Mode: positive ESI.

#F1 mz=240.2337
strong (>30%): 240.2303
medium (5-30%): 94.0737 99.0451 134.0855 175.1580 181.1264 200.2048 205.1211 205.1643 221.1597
Tentative composition C15H30NO+. This scan alone may not settle the call. RT = 563 s

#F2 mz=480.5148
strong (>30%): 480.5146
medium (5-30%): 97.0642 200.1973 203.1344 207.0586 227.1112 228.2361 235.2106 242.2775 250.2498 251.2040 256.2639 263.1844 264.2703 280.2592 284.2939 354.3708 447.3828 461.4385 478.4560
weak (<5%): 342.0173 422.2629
Tentative composition C32H66NO+. This scan alone may not settle the call. RT = 545 s

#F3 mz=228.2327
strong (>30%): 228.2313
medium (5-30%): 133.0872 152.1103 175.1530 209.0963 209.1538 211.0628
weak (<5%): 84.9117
Tentative composition C14H30NO+. May be an in-source fragment. RT = 552 s

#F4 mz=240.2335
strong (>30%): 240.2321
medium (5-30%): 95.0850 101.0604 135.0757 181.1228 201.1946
Tentative composition C15H30NO+. This scan alone may not settle the call. RT = 564 s

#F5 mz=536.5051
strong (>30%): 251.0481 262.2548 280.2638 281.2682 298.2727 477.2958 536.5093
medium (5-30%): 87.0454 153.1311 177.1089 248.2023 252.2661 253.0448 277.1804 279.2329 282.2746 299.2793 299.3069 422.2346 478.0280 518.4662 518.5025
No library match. Formula candidates: C34H66NO3+ (score 0.49, explains 49%). RT = 540 s

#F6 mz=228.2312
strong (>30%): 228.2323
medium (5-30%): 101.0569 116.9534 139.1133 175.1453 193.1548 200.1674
Tentative composition C14H30NO+. This scan alone may not settle the call. RT = 562 s

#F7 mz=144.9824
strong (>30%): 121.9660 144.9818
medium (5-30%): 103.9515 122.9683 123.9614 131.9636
Reads as inorganic or metal-containing ion. RT = 581 s

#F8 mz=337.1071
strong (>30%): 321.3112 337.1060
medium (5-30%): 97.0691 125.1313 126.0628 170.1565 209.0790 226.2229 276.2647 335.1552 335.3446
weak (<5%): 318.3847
Tentative composition C18H18NaO5+. This scan alone may not settle the call. RT = 574 s

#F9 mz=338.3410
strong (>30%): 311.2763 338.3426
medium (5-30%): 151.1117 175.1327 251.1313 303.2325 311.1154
Tentative composition C22H44NO+. This scan alone may not settle the call. RT = 554 s

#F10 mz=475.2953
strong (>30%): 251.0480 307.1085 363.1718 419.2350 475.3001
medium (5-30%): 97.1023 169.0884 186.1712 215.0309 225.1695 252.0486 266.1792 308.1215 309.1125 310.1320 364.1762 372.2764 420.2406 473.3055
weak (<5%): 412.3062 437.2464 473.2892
Ion C28H44O4P+, likely [M+H]+ of C28H43O4P; structure open. RT = 544 s.
Chance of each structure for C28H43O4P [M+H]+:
30% bis(2,4-ditert-butylphenyl) hydrogen phosphate, CC(C)(C)c1ccc(OP(=O)(O)Oc2ccc(C(C)(C)C)cc2C(C)(C)C)c(C(C)(C)C)c1
7% bis(2,6-ditert-butylphenyl) hydrogen phosphate, CC(C)(C)c1cccc(C(C)(C)C)c1OP(=O)(O)Oc1c(C(C)(C)C)cccc1C(C)(C)C
4% CC(C)(C)CC(C)(C)c1ccc(OP(=O)(O)Oc2ccc(C(C)(C)CC(C)(C)C)cc2)cc1
3% bis(3,5-ditert-butylphenyl) hydrogen phosphate, CC(C)(C)c1cc(OP(=O)(O)Oc2cc(C(C)(C)C)cc(C(C)(C)C)c2)cc(C(C)(C)C)c1
56% none of these
Peak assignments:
97.1023 C7H13+
307.1085 C16H20O4P+ (C12H24 lost)
363.1718 C20H28O4P+ (C8H16 lost)
419.2350 C24H36O4P+ (C4H8 lost)
475.3001 C28H44O4P+ precursor

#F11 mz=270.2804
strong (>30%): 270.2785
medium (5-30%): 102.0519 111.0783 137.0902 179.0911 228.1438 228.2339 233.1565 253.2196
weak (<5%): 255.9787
Tentative composition C17H36NO+. This scan alone may not settle the call. RT = 566 s

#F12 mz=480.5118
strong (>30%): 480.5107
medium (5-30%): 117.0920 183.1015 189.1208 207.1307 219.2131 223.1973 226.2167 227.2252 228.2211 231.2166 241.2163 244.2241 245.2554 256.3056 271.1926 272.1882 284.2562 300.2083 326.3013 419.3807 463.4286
Tentative composition C32H66NO+. This scan alone may not settle the call. RT = 553 s

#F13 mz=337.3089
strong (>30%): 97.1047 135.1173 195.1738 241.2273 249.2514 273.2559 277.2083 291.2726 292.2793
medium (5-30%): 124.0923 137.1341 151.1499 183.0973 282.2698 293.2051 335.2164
The ion is C22H41O2+. Much of the strong signal is not assigned to this ion. RT = 538 s

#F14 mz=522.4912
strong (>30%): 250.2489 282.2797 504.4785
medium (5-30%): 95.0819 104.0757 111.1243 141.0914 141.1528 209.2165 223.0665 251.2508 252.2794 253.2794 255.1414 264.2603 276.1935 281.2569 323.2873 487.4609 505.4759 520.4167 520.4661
Tentative composition C33H64NO3+. This scan alone may not settle the call. Much of the strong signal is not assigned to this ion. RT = 555 s

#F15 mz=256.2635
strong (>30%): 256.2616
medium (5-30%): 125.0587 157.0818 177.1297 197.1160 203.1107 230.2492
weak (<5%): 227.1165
Tentative composition C16H34NO+. RT = 560 s

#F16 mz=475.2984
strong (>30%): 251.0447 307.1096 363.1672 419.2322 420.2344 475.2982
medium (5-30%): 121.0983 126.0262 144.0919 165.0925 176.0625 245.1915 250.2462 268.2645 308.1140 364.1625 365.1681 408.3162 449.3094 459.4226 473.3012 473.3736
Ion C28H44O4P+, likely [M+H]+ of C28H43O4P; structure open. This scan alone may not settle the call. RT = 547 s.
Chance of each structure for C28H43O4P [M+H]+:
15% bis(4-tert-butylphenyl) 2-ethylhexyl phosphate, CCCCC(CC)COP(=O)(Oc1ccc(C(C)(C)C)cc1)Oc1ccc(C(C)(C)C)cc1
13% CC(C)(C)CC(C)(C)c1ccc(OP(=O)(O)Oc2ccc(C(C)(C)CC(C)(C)C)cc2)cc1
3% bis(2,4-ditert-butylphenyl) hydrogen phosphate, CC(C)(C)c1ccc(OP(=O)(O)Oc2ccc(C(C)(C)C)cc2C(C)(C)C)c(C(C)(C)C)c1
69% none of these
Peak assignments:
245.1915 C17H25O+
251.0447 C12H12O4P+
307.1096 C16H20O4P+ (C12H24 lost)
419.2322 C24H36O4P+ (C4H8 lost)
475.2982 C28H44O4P+ precursor

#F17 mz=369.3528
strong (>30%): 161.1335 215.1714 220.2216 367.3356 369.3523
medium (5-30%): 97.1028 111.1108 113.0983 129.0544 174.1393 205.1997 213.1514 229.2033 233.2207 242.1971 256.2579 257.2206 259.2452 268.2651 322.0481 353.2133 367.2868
Tentative composition C27H45+. This scan alone may not settle the call. RT = 537 s

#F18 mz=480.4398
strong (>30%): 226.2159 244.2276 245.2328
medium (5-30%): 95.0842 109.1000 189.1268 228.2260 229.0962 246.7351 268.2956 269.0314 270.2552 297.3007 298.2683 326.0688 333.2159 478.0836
Tentative composition C30H58NO3+. This scan alone may not settle the call. RT = 560 s.
Peak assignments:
95.0842 C7H11+
109.1000 C8H13+
189.1268 C13H17O+
226.2159 C14H28NO+
244.2276 C14H30NO2+

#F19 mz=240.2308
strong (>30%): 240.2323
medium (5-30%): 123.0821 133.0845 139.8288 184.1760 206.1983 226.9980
Tentative composition C15H30NO+. This scan alone may not settle the call. RT = 555 s

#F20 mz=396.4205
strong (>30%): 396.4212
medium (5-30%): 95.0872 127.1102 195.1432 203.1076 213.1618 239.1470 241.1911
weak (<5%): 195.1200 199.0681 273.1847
Tentative composition C26H54NO+. This scan alone may not settle the call. RT = 567 s

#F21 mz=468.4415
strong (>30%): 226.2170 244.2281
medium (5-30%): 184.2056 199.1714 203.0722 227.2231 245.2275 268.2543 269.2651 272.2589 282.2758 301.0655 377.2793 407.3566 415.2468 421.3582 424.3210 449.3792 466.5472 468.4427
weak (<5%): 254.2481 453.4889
Tentative composition C29H58NO3+. RT = 565 s.
Peak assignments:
184.2056 C12H26N+
226.2170 C14H28NO+
244.2281 C14H30NO2+
245.2275 C18H29+
272.2589 C16H34NO2+ (C13H24O lost)
468.4427 C29H58NO3+ precursor

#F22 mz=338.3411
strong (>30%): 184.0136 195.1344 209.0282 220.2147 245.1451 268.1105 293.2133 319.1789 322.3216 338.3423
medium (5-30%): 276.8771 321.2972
Tentative composition C22H44NO+. This scan alone may not settle the call. RT = 551 s

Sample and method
Species: Homo sapiens
MS platform: maXis
Preparation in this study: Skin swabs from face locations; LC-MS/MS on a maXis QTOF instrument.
Treatment: Colgate facial cleanser
Material: facial skin swab
Time: day 14, 24 hours after use
Data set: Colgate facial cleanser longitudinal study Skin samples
Keywords: Facial cleanser, skin, temporal
Repository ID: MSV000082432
